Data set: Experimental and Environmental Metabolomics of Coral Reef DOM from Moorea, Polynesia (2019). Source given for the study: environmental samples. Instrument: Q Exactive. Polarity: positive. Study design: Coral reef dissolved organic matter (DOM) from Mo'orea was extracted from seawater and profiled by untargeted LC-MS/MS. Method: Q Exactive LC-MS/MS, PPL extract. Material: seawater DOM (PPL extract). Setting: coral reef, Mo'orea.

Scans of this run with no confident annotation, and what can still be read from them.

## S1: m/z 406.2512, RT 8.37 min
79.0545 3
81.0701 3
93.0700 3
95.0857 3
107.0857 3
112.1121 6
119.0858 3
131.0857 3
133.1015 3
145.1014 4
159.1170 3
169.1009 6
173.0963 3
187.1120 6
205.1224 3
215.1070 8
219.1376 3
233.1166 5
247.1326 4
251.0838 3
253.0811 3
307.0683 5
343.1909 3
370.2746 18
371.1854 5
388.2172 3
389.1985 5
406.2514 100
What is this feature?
Losses from the precursor: HCl to 370.2746. Low-mass fragments fit 169.1009 C13H13+, 159.1170 C12H15+, 145.1014 C11H13+, 133.1015 C10H13+, 131.0857 C10H11+, 119.0858 C9H11+, 112.1121 C7H14N+, 107.0857 C8H11+, 95.0857 C7H11+, 93.0700 C7H9+, 81.0701 C6H9+, 79.0545 C6H7+.

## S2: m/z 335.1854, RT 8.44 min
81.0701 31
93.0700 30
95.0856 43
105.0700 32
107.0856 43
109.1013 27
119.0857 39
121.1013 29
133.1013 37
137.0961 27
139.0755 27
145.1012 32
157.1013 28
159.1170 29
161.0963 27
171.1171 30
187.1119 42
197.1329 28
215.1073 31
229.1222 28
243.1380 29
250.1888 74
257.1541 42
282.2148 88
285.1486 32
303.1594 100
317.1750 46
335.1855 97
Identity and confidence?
C19H27O5+; most likely C19H26O5 as [M+H]+. No structure assigned. Confidence 0.71.
Assigned peaks: 335.1855 = C19H27O5+ (precursor); 317.1750 = C19H25O4+; 303.1594 = C18H23O4+; 285.1486 = C18H21O3+; 257.1541 = C17H21O2+; 243.1380 = C16H19O2+; 229.1222 = C15H17O2+; 215.1073 = C14H15O2+; 197.1329 = C15H17+; 187.1119 = C13H15O+; 171.1171 = C13H15+; 161.0963 = C11H13O+; 159.1170 = C12H15+; 157.1013 = C12H13+; 145.1012 = C11H13+; 139.0755 = C8H11O2+; 137.0961 = C9H13O+; 133.1013 = C10H13+; 121.1013 = C9H13+; 119.0857 = C9H11+; 109.1013 = C8H13+; 107.0856 = C8H11+; 105.0700 = C8H9+; 95.0856 = C7H11+; 93.0700 = C7H9+; 81.0701 = C6H9+

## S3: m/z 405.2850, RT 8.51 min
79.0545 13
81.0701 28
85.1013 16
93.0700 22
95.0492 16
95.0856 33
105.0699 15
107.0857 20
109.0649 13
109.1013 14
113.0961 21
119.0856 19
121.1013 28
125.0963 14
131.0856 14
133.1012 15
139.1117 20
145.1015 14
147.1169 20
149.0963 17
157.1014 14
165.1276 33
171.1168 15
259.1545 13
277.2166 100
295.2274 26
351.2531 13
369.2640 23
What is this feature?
A weak lead: MG 18:1;O3, C21H40O7, [M+H]+. Confidence 0.51.
Assigned peaks: 369.2640 = C21H37O5+; 351.2531 = C21H35O4+; 295.2274 = C18H31O3+; 277.2166 = C18H29O2+; 259.1545 = C13H23O5+; 171.1168 = C13H15+; 165.1276 = C11H17O+; 157.1014 = C12H13+; 149.0963 = C10H13O+; 147.1169 = C11H15+; 145.1015 = C11H13+; 139.1117 = C9H15O+; 133.1012 = C10H13+; 131.0856 = C10H11+; 125.0963 = C8H13O+; 121.1013 = C9H13+; 119.0856 = C9H11+; 113.0961 = C7H13O+; 109.1013 = C8H13+; 109.0649 = C7H9O+; 107.0857 = C8H11+; 105.0699 = C8H9+; 95.0856 = C7H11+; 95.0492 = C6H7O+; 93.0700 = C7H9+; 85.1013 = C6H13+; 81.0701 = C6H9+; 79.0545 = C6H7+

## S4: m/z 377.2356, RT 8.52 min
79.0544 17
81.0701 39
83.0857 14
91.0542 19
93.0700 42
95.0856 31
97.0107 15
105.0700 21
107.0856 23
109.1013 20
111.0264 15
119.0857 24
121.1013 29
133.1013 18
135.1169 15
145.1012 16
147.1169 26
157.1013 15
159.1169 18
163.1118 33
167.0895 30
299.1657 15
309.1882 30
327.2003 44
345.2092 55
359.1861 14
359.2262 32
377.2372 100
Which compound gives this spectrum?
Losses from the precursor: H2O to 359.2262, CH4O to 345.2092. Low-mass fragments fit 163.1118 C11H15O+, 159.1169 C12H15+, 157.1013 C12H13+, 147.1169 C11H15+, 145.1012 C11H13+, 135.1169 C10H15+, 133.1013 C10H13+, 121.1013 C9H13+, 119.0857 C9H11+, 109.1013 C8H13+, 107.0856 C8H11+, 105.0700 C8H9+, 95.0856 C7H11+, 93.0700 C7H9+, 91.0542 C7H7+, 83.0857 C6H11+, 81.0701 C6H9+, 79.0544 C6H7+. Commonly read as 91.0542 (benzyl or tropylium), though other structures fit.

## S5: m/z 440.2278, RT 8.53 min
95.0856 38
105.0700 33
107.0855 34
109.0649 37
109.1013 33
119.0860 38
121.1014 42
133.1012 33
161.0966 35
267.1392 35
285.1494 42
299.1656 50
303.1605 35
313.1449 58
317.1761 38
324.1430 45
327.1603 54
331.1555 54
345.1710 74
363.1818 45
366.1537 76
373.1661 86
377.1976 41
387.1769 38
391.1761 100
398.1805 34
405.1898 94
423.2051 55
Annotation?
The ion is C22H34NO8+.

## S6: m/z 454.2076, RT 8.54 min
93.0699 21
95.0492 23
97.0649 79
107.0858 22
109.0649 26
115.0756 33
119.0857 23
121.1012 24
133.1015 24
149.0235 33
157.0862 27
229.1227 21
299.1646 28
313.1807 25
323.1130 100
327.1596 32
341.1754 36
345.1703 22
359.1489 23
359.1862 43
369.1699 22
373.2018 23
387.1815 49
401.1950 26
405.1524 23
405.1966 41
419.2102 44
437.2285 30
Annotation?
C22H32NO9+; most likely C22H28O9 as [M+NH4]+. No structure assigned. A better scan would help confirm this. Confidence 0.81.
Assigned peaks: 359.1862 = C21H27O5+; 359.1489 = C20H23O6+; 345.1703 = C20H25O5+; 341.1754 = C21H25O4+; 327.1596 = C20H23O4+; 323.1130 = C16H19O7+; 313.1807 = C20H25O3+; 299.1646 = C19H23O3+; 229.1227 = C15H17O2+; 157.0862 = C8H13O3+; 149.0235 = C8H5O3+; 133.1015 = C10H13+; 121.1012 = C9H13+; 119.0857 = C9H11+; 115.0756 = C6H11O2+; 109.0649 = C7H9O+; 107.0858 = C8H11+; 97.0649 = C6H9O+; 95.0492 = C6H7O+; 93.0699 = C7H9+

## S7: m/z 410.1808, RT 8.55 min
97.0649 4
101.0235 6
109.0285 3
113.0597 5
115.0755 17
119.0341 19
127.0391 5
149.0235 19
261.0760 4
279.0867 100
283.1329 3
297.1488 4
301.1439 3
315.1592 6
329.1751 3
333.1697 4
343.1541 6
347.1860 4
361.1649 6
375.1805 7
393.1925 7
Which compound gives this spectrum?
C20H28NO8+; most likely C20H24O8 as [M+NH4]+. No structure assigned. Confidence 0.78.
Assigned peaks: 315.1592 = C19H23O4+; 279.0867 = C14H15O6+; 261.0760 = C14H13O5+; 149.0235 = C8H5O3+; 127.0391 = C6H7O3+; 119.0341 = C4H7O4+; 115.0755 = C6H11O2+; 113.0597 = C6H9O2+; 101.0235 = C4H5O3+

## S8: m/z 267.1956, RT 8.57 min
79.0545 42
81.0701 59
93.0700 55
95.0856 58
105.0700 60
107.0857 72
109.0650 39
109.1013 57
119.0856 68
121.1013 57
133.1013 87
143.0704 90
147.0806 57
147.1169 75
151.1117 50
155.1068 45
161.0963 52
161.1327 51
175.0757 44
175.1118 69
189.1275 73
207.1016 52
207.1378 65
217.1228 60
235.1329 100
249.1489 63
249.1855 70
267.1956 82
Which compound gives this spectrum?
The ion is C16H27O3+. Confidence 0.99.
Assigned peaks: 267.1956 = C16H27O3+ (precursor); 249.1855 = C16H25O2+; 207.1378 = C13H19O2+; 189.1275 = C13H17O+; 161.1327 = C12H17+; 155.1068 = C9H15O2+; 151.1117 = C10H15O+; 147.1169 = C11H15+; 143.0704 = C7H11O3+; 133.1013 = C10H13+; 121.1013 = C9H13+; 119.0856 = C9H11+; 109.1013 = C8H13+; 109.0650 = C7H9O+; 107.0857 = C8H11+; 105.0700 = C8H9+; 95.0856 = C7H11+; 93.0700 = C7H9+; 81.0701 = C6H9+; 79.0545 = C6H7+

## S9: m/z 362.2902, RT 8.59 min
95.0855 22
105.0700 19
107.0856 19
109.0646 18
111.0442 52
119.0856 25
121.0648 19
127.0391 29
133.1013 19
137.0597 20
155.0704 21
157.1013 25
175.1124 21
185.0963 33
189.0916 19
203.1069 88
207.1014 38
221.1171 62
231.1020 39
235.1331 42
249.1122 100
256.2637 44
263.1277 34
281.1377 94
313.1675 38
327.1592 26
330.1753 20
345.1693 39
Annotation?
Low-mass fragments fit 157.1013 C12H13+, 155.0704 C8H11O3+, 137.0597 C8H9O2+, 133.1013 C10H13+, 127.0391 C6H7O3+, 121.0648 C8H9O+, 119.0856 C9H11+, 111.0442 C6H7O2+, 109.0646 C7H9O+, 107.0856 C8H11+, 105.0700 C8H9+, 95.0855 C7H11+.

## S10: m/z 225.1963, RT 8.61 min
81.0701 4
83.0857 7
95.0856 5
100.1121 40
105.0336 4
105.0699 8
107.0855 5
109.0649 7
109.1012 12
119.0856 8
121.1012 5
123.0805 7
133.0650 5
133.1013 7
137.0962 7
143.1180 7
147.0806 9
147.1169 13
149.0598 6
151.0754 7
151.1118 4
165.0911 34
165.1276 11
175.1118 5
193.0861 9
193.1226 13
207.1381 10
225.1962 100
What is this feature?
Tentatively Dicyclohexylurea, O=C(NC1CCCCC1)NC1CCCCC1 (C13H24N2O, [M+H]+). Confidence 0.69.
Chance of each structure for C13H24N2O [M+H]+: Dicyclohexylurea, O=C(NC1CCCCC1)NC1CCCCC1 0.69; other 0.31
Assigned peaks: 225.1962 = C13H25N2O+ (precursor); 165.1276 = C11H17O+; 151.1118 = C10H15O+; 147.1169 = C11H15+; 143.1180 = C7H15N2O+; 137.0962 = C9H13O+; 133.1013 = C10H13+; 123.0805 = C8H11O+; 121.1012 = C9H13+; 119.0856 = C9H11+; 109.1012 = C8H13+; 109.0649 = C7H9O+; 107.0855 = C8H11+; 105.0699 = C8H9+; 105.0336 = C7H5O+; 100.1121 = C6H14N+; 95.0856 = C7H11+; 83.0857 = C6H11+; 81.0701 = C6H9+

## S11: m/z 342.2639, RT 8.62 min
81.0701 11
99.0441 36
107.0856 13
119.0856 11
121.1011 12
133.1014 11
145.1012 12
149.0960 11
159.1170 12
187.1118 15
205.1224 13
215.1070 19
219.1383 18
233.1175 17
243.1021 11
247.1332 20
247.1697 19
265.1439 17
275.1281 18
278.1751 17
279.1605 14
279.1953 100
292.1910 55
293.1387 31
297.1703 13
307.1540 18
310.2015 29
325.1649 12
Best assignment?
Ion formula probably C19H36NO4+.

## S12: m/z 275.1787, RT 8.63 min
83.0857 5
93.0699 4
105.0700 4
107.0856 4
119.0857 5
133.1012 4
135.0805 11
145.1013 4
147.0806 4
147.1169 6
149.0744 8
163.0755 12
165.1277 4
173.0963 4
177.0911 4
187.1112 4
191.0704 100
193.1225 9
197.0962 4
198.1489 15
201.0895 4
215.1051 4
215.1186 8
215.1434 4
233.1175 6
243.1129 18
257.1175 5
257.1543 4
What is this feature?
Low-mass fragments fit 147.1169 C11H15+, 119.0857 C9H11+, 83.0857 C6H11+.

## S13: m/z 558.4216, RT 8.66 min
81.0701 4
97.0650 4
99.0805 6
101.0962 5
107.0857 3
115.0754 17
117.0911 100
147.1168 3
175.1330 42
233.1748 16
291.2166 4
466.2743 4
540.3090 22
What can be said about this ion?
[M+NH4]+ of C27H56O10; probably PPG (9), CC(O)COC(C)COC(C)COC(C)COC(C)COC(C)COC(C)COC(C)COC(C)CO or a near isomer. Likely class: Organooxygen compounds. Confidence 0.82.
Chance of each structure for C27H56O10 [M+NH4]+: PPG (9), CC(O)COC(C)COC(C)COC(C)COC(C)COC(C)COC(C)COC(C)COC(C)CO 0.37; other 0.63
Assigned peaks: 291.2166 = C15H31O5+; 233.1748 = C12H25O4+; 175.1330 = C9H19O3+; 117.0911 = C6H13O2+; 115.0754 = C6H11O2+; 101.0962 = C6H13O+; 99.0805 = C6H11O+; 97.0650 = C6H9O+

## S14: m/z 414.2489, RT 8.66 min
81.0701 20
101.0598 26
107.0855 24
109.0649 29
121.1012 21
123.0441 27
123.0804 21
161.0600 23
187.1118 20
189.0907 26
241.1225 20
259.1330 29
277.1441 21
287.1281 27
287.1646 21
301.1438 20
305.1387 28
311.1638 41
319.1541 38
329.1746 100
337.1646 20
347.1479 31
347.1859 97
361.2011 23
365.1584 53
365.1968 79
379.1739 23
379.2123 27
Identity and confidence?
C21H36NO7+; most likely C21H32O7 as [M+NH4]+. No structure assigned. Confidence 0.81.
Assigned peaks: 379.2123 = C21H31O6+; 365.1968 = C20H29O6+; 361.2011 = C21H29O5+; 347.1859 = C20H27O5+; 337.1646 = C18H25O6+; 329.1746 = C20H25O4+; 319.1541 = C18H23O5+; 311.1638 = C20H23O3+; 301.1438 = C18H21O4+; 287.1646 = C18H23O3+; 189.0907 = C12H13O2+; 187.1118 = C13H15O+; 161.0600 = C10H9O2+; 123.0804 = C8H11O+; 123.0441 = C7H7O2+; 121.1012 = C9H13+; 109.0649 = C7H9O+; 107.0855 = C8H11+; 101.0598 = C5H9O2+; 81.0701 = C6H9+

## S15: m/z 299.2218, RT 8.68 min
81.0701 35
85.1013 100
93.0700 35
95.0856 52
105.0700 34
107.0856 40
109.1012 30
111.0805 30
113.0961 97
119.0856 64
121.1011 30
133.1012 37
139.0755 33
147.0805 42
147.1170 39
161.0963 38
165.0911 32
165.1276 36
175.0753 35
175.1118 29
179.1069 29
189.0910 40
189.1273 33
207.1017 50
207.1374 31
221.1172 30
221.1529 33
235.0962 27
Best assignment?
C17H31O4+; most likely C17H30O4 as [M+H]+. No structure assigned. Confidence 0.83.
Assigned peaks: 221.1529 = C14H21O2+; 165.1276 = C11H17O+; 161.0963 = C11H13O+; 147.1170 = C11H15+; 147.0805 = C10H11O+; 139.0755 = C8H11O2+; 133.1012 = C10H13+; 121.1011 = C9H13+; 119.0856 = C9H11+; 113.0961 = C7H13O+; 111.0805 = C7H11O+; 109.1012 = C8H13+; 107.0856 = C8H11+; 105.0700 = C8H9+; 95.0856 = C7H11+; 93.0700 = C7H9+; 85.1013 = C6H13+; 81.0701 = C6H9+
